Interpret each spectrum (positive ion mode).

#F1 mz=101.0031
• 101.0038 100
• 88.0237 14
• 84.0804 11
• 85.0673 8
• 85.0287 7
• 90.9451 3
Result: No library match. No formula scored well. RT = 0.3 min

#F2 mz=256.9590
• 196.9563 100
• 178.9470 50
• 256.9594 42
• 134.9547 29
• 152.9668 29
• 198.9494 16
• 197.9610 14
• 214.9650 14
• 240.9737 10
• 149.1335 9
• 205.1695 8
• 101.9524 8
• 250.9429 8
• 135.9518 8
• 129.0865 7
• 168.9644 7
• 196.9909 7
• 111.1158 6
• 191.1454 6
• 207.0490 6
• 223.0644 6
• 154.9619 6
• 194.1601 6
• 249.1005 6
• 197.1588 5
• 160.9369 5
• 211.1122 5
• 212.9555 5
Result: Likely inorganic or metal-containing ion. (p = 0.80). RT = 0.3 min

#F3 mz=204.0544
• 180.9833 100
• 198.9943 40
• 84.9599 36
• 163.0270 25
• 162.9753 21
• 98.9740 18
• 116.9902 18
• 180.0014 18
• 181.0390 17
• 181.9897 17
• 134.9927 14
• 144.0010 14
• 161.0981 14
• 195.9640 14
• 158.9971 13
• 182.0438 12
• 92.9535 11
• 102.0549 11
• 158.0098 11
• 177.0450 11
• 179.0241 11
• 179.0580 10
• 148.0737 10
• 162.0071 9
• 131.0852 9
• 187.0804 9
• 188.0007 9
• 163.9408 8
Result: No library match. No formula scored well. Mass differences fit C2H7N to 158.9971. Low-mass fragments fit 102.0549 C4H8NO2+. RT = 1.3 min

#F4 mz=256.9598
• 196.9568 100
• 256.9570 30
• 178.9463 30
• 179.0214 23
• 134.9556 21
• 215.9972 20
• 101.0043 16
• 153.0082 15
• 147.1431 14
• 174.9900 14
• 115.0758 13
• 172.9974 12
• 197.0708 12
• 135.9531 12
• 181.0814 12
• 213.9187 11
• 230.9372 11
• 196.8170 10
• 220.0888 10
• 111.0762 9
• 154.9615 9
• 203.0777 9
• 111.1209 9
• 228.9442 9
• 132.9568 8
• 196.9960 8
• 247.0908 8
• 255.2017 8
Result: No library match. No formula scored well. RT = 1.5 min

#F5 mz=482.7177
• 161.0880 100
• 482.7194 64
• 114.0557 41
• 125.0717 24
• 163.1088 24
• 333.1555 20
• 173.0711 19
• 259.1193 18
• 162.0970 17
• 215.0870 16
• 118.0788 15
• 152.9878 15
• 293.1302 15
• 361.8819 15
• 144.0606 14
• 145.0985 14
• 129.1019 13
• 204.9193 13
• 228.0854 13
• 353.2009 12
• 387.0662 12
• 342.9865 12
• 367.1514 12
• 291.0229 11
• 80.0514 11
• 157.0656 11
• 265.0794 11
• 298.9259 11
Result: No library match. No formula scored well. Low-mass fragments fit 125.0717 C6H9N2O+, 114.0557 C5H8NO2+. RT = 1.8 min

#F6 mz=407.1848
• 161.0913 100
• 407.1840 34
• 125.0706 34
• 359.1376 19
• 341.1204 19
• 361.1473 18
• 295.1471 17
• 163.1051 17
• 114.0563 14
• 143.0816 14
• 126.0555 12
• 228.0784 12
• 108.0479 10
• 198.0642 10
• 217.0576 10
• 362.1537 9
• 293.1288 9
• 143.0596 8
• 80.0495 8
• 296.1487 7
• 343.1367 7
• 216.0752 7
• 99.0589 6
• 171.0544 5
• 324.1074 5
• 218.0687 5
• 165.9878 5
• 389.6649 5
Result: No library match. No formula scored well. Low-mass fragments fit 143.0596 C9H7N2+, 126.0555 C6H8NO2+, 80.0495 C5H6N+. RT = 1.9 min

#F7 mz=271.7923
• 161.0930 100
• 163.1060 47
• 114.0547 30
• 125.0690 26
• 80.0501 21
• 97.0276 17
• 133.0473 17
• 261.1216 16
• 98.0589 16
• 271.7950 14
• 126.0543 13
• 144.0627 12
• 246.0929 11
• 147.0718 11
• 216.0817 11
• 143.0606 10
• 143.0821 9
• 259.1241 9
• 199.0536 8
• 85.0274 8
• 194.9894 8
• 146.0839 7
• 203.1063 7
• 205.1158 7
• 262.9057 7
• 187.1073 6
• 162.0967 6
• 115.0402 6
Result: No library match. No formula scored well. RT = 1.9 min

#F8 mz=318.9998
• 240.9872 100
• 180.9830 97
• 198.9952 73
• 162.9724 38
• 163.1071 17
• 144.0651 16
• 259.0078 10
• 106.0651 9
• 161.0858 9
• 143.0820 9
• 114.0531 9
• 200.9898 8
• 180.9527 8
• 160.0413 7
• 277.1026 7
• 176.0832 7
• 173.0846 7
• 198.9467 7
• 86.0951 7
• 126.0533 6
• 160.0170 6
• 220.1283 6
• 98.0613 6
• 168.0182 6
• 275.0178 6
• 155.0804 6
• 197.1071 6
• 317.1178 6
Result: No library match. No formula scored well. Low-mass fragments fit 106.0651 C7H8N+, 86.0951 C5H12N+. RT = 2.1 min

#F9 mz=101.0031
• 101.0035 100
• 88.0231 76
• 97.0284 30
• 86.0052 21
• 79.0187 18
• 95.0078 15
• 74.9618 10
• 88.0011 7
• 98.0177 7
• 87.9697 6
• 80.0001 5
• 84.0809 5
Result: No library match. No formula scored well. RT = 2.3 min

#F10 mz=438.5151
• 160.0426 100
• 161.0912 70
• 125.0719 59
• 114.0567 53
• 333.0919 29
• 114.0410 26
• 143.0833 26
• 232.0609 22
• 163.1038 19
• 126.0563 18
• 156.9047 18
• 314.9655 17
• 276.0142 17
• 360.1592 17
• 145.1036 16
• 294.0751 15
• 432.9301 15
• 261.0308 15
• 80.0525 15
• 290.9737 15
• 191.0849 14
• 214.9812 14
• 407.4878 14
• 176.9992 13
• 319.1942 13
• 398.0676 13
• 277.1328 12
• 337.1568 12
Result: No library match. No formula scored well. Low-mass fragments fit 161.0912 C6H13N2O3+. RT = 2.3 min

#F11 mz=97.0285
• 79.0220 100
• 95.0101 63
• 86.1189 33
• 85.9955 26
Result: Best ion formula, uncertain: C5H5O2+. RT = 2.4 min

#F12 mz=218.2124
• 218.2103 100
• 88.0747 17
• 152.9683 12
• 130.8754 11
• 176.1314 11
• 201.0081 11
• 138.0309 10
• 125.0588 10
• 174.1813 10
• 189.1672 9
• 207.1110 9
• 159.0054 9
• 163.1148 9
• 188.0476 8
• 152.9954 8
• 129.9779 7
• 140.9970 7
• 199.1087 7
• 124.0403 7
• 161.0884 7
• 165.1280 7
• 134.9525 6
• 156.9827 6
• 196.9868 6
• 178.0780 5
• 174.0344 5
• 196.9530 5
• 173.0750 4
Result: Best ion formula, uncertain: C12H28NO2+. A better scan would help confirm this. RT = 2.4 min

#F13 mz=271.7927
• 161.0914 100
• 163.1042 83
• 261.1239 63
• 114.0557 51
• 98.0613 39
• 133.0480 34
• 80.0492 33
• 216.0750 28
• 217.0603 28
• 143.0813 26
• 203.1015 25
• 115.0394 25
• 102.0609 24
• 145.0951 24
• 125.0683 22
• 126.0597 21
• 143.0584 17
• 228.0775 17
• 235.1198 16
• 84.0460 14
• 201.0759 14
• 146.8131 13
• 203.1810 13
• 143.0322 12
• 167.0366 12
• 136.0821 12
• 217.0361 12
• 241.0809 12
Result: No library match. No formula scored well. RT = 2.5 min

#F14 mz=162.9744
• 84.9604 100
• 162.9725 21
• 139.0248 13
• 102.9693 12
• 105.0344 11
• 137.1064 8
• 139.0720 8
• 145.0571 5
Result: Likely inorganic or metal-containing ion. (p = 0.80). RT = 3.4 min

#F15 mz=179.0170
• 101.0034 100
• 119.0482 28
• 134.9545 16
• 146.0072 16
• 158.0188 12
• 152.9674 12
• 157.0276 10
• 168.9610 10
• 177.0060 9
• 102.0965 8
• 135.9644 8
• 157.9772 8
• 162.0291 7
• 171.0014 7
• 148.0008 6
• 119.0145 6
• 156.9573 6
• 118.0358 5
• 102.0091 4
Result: Best ion formula, uncertain: C4H12NaO2S2+. A better scan would help confirm this. (p = 0.78). RT = 3.7 min.
Annotated peaks: 101.0034 = C2H6NaOS+ (loss of C2H6OS) | 134.9545 = CH4NaO2S2+ (loss of C3H8)

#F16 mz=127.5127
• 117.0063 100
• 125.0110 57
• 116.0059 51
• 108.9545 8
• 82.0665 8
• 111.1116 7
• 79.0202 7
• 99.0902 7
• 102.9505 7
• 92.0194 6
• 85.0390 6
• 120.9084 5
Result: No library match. No formula scored well. RT = 3.8 min

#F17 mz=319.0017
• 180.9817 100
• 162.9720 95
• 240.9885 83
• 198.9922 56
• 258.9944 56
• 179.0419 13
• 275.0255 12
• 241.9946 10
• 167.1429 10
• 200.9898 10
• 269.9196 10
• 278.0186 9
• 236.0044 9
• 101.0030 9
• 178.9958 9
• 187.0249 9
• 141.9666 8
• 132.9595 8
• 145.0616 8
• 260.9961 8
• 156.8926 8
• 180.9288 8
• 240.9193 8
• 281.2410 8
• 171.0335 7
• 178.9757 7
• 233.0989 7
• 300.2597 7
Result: Likely iron adduct ion: FeC6H17NO8S+. (p = 0.56). RT = 3.9 min

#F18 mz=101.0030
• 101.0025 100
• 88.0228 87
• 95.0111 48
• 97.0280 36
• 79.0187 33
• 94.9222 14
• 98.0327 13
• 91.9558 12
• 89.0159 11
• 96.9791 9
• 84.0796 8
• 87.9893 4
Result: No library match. No formula scored well. RT = 4.8 min

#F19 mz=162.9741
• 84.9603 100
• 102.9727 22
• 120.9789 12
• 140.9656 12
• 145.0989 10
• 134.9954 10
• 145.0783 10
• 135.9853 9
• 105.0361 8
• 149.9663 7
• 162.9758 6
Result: Likely inorganic or metal-containing ion. (p = 0.80). RT = 4.8 min

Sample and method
MS platform: maXis
Run details: run type: blank
Dataset: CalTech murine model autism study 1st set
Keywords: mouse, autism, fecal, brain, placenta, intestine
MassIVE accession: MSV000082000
